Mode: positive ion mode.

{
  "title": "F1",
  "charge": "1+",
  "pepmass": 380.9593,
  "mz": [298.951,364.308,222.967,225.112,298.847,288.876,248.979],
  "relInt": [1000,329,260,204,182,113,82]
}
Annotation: Reads as inorganic or metal-containing ion. Confidence 0.65. It comes off at 0.5 min.

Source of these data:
Instrument: 6560 Q-TOF LC/MS
Study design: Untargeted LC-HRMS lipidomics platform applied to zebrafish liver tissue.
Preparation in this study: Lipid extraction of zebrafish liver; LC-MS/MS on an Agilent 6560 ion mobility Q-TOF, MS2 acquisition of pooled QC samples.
Run type: pooled QC
Study: Lipidomics of zebrafish liver tissues
Tags: lipidomics
Accession: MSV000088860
